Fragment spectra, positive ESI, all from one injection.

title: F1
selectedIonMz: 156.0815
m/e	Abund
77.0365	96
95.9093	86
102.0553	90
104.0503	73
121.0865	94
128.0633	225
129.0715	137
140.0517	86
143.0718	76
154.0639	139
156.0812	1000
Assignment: C11H10N+; most likely C11H9N as [M+H]+. No structure assigned. RT 13.1 min.

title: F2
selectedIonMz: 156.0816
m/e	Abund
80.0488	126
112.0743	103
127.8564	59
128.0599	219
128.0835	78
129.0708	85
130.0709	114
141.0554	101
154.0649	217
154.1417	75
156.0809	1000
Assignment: Best ion formula, uncertain: C11H10N+. This scan alone may not settle the call. RT 12.0 min.

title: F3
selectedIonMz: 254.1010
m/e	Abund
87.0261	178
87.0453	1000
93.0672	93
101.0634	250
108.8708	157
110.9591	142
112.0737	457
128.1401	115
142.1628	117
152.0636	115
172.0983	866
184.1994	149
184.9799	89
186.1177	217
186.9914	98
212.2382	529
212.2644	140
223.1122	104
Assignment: [M+Na]+ of C10H17NO5; best candidate, uncertain: 2-[acetyl(2-acetyloxyethyl)amino]ethyl acetate, CC(=O)OCCN(CCOC(C)=O)C(C)=O. This scan alone may not settle the call. Confidence 0.59. RT 12.5 min.
Peaks:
87.0453: C4H7O2+ (C6H10NNaO3 lost)
112.0737: C4H11NNaO+ (C6H6O4 lost)
172.0983: C8H14NO3+ (C2H3NaO2 lost)
Candidates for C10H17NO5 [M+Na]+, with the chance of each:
2-[acetyl(2-acetyloxyethyl)amino]ethyl acetate, CC(=O)OCCN(CCOC(C)=O)C(C)=O: 59%
other: 41%

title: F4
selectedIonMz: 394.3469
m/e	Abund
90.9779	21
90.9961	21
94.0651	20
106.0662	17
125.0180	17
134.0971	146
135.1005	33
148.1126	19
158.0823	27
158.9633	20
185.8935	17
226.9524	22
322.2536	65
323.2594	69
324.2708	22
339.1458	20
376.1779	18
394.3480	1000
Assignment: Best ion formula, uncertain: C28H44N+. Class: Benzene and substituted derivatives. Confidence 0.57. RT 10.1 min.
Peaks:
94.0651: C6H8N+
106.0662: C7H8N+
134.0971: C9H12N+
148.1126: C10H14N+
322.2536: C23H32N+ (C5H12 lost)
324.2708: C23H34N+ (C5H10 lost)
394.3480: precursor
Candidates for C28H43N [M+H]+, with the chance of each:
DODPA, CC(C)(C)CC(C)(C)c1ccc(Nc2ccc(C(C)(C)CC(C)(C)C)cc2)cc1: 21%
other: 79%

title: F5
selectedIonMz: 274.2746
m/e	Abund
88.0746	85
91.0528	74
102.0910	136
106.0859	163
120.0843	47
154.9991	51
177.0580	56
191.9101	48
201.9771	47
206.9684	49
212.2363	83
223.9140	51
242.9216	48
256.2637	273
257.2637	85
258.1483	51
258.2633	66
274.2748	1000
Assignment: Best ion formula, uncertain: C16H36NO2+. RT 5.4 min.

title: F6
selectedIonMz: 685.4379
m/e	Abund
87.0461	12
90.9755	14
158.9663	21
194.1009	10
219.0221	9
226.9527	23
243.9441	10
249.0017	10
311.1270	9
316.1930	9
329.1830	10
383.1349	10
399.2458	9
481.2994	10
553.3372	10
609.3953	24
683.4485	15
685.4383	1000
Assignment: The ion is C42H63NaO4P+. This ion alone may not settle the call. RT 11.5 min.

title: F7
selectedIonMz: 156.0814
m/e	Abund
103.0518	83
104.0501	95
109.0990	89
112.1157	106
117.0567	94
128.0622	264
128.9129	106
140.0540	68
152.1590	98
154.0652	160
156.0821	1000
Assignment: C11H10N+; most likely C11H9N as [M+H]+. No structure assigned. RT 12.5 min.

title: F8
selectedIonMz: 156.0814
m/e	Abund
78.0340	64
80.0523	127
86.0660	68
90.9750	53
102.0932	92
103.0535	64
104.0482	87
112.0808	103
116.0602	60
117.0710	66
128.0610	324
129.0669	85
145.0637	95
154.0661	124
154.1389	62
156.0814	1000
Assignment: C11H10N+; most likely C11H9N as [M+H]+. No structure assigned. RT 13.6 min.

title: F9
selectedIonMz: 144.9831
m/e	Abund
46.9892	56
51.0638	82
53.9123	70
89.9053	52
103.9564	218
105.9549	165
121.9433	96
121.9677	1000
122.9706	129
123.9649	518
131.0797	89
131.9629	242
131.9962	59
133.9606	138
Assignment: Likely inorganic or metal-containing ion. Confidence 0.80. RT 12.9 min.

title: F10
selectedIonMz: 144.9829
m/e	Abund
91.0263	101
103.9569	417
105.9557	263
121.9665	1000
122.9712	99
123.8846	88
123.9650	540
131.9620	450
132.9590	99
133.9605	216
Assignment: Likely inorganic or metal-containing ion. Confidence 0.80. RT 13.5 min.

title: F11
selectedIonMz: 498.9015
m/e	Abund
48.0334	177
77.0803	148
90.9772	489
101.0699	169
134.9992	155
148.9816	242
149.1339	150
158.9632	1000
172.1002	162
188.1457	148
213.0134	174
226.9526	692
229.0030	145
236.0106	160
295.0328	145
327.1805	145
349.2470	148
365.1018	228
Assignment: Low-mass fragments fit 149.1339 C11H17+, 101.0699 C4H9N2O+. Formula: undetermined. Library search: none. RT 12.7 min.

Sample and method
Source: Homo sapiens
Instrument: maXis
Study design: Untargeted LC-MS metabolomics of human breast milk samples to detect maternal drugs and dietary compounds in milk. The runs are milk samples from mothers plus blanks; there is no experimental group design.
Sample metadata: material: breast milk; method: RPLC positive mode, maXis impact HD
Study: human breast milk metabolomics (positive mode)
